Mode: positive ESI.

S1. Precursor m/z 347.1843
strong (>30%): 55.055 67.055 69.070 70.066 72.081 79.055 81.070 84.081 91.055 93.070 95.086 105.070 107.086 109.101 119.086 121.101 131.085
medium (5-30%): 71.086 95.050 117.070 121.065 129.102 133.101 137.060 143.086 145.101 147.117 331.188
Low-mass fragments fit 147.117 C11H15+, 145.101 C11H13+, 143.086 C11H11+, 133.101 C10H13+, 131.085 C10H11+, 121.101 C9H13+, 121.065 C8H9O+, 119.086 C9H11+, 117.070 C9H9+, 109.101 C8H13+, 107.086 C8H11+, 105.070 C8H9+, 95.086 C7H11+, 95.050 C6H7O+, 93.070 C7H9+, 91.055 C7H7+, 84.081 C5H10N+, 81.070 C6H9+, 79.055 C6H7+, 72.081 C4H10N+, 71.086 C5H11+, 70.066 C4H8N+, 69.070 C5H9+, 67.055 C5H7+, 55.055 C4H7+. Often a marker: 91.055 (benzyl or tropylium), 84.081 (lysine or pipecolate immonium), 70.066 (proline immonium); isomers are possible. Retention time: 2.7 min.

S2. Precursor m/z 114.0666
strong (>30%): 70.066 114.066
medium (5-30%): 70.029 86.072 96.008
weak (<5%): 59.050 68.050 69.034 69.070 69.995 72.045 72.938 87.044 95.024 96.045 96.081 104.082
C4H8N3O+; most likely C4H7N3O as [M+H]+. No structure assigned. Retention time: 2.7 min.

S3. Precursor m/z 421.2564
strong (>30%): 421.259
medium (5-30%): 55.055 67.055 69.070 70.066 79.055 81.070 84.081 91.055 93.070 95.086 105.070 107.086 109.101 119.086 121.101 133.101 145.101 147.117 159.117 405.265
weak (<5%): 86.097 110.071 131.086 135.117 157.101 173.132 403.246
Losses from the precursor: H2O to 403.246. Low-mass fragments fit 173.132 C13H17+, 159.117 C12H15+, 157.101 C12H13+, 147.117 C11H15+, 145.101 C11H13+, 135.117 C10H15+, 133.101 C10H13+, 131.086 C10H11+, 121.101 C9H13+, 119.086 C9H11+, 110.071 C5H8N3+, 109.101 C8H13+, 107.086 C8H11+, 105.070 C8H9+, 95.086 C7H11+, 93.070 C7H9+, 91.055 C7H7+, 86.097 C5H12N+, 84.081 C5H10N+, 81.070 C6H9+, 79.055 C6H7+, 70.066 C4H8N+, 69.070 C5H9+, 67.055 C5H7+, 55.055 C4H7+. Often a marker: 110.071 (histidine immonium), 91.055 (benzyl or tropylium), 86.097 (leucine or isoleucine immonium); isomers are possible. Ranked ion formulas (unconfirmed): C20H33N6O4+, score 0.15; C19H37N2O8+, score 0.15. Retention time: 2.7 min.

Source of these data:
Instrument: Q Exactive Plus
Run type: pooled QC
Method: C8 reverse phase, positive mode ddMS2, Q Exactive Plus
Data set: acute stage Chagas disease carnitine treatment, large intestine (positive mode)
